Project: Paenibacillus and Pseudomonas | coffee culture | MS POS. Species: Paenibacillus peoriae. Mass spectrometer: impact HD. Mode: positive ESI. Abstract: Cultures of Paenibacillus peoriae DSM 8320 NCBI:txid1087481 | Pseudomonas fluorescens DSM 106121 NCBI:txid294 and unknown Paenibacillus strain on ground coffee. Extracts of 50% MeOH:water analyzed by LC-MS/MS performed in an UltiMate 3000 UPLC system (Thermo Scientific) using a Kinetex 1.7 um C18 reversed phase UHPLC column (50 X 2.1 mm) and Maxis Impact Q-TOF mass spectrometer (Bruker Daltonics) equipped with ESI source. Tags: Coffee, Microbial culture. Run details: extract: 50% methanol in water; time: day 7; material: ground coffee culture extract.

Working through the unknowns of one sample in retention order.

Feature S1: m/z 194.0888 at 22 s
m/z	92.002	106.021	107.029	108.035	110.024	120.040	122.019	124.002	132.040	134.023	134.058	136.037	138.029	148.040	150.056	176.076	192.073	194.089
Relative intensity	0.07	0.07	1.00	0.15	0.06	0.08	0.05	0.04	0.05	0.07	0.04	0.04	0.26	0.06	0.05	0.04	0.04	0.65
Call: No confident formula. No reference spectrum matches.

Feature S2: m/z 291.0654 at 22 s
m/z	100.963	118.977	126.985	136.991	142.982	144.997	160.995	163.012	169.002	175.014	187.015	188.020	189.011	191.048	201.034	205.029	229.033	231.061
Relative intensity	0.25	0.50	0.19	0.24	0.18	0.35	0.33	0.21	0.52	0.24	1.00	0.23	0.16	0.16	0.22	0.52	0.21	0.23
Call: Formula candidates: C10H15N2O6S+ (77% of fragment height). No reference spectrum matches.

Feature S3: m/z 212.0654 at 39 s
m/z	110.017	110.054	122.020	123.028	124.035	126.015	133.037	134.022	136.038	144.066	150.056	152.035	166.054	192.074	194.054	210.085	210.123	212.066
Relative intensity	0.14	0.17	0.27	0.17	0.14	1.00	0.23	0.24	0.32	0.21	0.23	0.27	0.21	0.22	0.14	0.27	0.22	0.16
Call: Mass differences fit H2O to 194.054. Low-mass fragments fit 144.066 C6H10NO3+. No confident formula. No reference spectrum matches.

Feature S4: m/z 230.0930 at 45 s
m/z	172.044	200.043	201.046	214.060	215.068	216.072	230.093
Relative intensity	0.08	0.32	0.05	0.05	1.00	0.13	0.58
assignment	-	-	-	C11H8N3O2+ (CH4 lost)	C11H9N3O2+•	-	precursor
Call: Best ion formula, uncertain: C12H12N3O2+. Estimated probability 0.66.

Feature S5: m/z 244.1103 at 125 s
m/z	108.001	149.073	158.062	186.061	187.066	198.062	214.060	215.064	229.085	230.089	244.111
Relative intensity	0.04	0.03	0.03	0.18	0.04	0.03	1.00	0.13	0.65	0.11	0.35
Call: Formula candidates: C13H14N3O2+ (40% of fragment height). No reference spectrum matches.

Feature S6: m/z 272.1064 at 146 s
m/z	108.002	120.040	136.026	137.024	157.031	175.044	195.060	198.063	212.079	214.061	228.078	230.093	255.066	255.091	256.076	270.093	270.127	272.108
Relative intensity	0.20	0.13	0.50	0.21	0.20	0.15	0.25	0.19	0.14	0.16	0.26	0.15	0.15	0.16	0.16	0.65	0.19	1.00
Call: No confident formula. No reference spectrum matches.

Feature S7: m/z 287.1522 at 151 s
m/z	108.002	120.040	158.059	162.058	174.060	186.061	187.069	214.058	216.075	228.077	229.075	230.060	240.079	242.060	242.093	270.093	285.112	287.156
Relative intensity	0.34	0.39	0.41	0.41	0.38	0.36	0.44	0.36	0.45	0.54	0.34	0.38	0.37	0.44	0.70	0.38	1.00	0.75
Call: Mass differences fit C2H7N to 242.093, C3H9N to 228.077. No confident formula. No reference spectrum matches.

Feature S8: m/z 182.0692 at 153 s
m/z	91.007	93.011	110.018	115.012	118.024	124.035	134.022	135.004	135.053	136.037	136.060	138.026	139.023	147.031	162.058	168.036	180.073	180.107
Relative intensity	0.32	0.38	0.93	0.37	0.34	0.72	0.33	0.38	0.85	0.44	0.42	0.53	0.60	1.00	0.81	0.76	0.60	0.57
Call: Mass differences fit H2O + NH3 to 147.031. No confident formula. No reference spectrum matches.

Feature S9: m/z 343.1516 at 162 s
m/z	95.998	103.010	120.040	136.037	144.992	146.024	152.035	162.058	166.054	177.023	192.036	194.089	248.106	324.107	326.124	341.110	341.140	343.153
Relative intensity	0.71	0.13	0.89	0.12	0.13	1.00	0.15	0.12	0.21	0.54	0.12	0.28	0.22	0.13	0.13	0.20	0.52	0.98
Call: Mass differences fit NH3 to 326.124. No confident formula. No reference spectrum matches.

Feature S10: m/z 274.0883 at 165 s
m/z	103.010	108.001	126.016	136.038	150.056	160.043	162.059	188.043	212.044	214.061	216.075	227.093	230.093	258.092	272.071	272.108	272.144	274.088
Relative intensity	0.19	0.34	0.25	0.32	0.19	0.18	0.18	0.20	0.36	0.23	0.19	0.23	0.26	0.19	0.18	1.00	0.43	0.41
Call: No confident formula. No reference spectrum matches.

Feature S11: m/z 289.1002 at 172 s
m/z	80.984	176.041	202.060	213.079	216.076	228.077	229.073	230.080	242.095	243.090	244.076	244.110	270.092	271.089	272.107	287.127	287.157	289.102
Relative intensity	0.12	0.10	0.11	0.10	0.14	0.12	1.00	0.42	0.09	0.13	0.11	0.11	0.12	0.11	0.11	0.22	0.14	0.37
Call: Mass differences fit H2O to 271.089. Formula candidates: C15H14FN2O3+ (51% of fragment height). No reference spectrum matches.

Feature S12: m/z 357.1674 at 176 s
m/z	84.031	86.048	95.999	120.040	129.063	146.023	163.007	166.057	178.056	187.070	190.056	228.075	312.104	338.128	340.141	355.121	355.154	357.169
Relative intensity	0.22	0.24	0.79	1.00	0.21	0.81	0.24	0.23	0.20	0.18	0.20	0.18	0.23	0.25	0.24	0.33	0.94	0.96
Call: Mass differences fit NH3 to 340.141. No confident formula. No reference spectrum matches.

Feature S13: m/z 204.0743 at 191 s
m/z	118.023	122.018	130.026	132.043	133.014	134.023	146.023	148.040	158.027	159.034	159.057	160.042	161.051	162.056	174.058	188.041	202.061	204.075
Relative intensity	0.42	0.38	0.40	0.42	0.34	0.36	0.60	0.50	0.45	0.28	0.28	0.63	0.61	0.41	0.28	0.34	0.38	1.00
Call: Reads as calcium adduct ion (CaC7H18NOS+). Estimated probability 0.52.

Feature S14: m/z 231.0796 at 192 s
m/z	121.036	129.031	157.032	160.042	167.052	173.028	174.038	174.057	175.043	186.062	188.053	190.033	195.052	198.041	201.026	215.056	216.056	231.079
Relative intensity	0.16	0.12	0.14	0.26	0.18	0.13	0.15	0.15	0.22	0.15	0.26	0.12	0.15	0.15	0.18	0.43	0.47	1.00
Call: No confident formula. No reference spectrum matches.

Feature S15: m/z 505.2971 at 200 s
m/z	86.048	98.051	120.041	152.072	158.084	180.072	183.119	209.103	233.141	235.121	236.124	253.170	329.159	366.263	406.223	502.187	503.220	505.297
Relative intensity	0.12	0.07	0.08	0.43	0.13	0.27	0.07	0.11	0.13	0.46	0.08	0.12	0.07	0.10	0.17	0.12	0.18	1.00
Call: Low-mass fragments fit 152.072 C8H10NO2+. No confident formula. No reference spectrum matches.

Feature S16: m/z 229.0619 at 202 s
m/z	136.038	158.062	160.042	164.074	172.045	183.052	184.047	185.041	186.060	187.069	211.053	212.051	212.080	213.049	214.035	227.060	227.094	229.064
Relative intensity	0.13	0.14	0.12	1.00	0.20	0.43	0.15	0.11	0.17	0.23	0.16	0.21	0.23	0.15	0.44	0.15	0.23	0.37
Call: Best ion formula, uncertain: C12H9N2O3+. A better scan would help confirm this. Much of the strong signal is not assigned to this ion.

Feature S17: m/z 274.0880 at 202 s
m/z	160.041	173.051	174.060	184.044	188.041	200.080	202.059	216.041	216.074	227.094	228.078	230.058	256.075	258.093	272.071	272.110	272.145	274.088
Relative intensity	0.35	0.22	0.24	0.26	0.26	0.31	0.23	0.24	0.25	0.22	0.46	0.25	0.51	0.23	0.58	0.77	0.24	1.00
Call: Best ion formula, uncertain: C18H12NO2+. A better scan would help confirm this. Much of the strong signal is not assigned to this ion.

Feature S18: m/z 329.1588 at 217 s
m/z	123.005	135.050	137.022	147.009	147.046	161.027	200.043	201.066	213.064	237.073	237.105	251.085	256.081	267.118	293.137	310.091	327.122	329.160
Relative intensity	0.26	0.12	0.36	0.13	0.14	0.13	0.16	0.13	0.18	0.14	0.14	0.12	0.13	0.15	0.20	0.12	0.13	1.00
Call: Best ion formula, uncertain: C16H25O7+. The call may need more than this one scan. Much of the strong signal is not assigned to this ion.

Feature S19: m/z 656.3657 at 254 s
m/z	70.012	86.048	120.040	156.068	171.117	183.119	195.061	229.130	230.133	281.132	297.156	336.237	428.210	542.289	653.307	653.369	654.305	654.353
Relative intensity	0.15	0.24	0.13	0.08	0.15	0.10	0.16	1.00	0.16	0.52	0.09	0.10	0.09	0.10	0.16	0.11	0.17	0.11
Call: Low-mass fragments fit 171.117 C13H15+. No confident formula. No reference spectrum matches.

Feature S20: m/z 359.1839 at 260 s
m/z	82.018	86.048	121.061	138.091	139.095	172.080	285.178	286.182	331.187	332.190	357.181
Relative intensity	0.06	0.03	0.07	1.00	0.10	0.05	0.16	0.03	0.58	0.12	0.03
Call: Mass differences fit CO to 331.187. No confident formula. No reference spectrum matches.

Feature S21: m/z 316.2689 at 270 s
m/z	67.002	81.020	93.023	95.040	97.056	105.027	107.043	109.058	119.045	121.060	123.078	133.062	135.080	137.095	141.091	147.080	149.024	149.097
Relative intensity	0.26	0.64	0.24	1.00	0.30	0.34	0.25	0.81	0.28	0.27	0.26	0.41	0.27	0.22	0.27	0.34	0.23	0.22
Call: No confident formula. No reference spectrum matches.

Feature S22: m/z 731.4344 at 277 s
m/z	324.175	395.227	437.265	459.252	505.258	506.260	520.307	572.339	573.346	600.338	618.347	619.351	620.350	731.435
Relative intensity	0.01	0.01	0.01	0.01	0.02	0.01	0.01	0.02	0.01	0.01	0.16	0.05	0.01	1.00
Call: Formula candidates: C36H63N2O13+ (94% of fragment height). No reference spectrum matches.

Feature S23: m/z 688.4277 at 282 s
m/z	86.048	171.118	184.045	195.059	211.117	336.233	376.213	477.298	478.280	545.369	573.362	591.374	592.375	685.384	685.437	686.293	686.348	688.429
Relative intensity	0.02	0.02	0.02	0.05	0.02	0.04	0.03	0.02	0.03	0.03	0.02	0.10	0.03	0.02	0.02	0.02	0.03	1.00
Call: Low-mass fragments fit 171.118 C13H15+. No confident formula. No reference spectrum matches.

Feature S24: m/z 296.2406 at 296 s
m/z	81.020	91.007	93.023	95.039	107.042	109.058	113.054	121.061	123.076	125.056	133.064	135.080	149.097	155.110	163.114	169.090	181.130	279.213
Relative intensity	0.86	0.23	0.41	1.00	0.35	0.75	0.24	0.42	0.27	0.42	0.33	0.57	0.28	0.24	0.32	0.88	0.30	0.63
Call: Mass differences fit NH3 to 279.213. No confident formula. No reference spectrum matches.

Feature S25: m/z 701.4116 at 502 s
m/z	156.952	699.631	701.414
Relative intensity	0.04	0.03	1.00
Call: Best ion formula, uncertain: C42H63KO4P+. Another ion of the same compound would help confirm this.
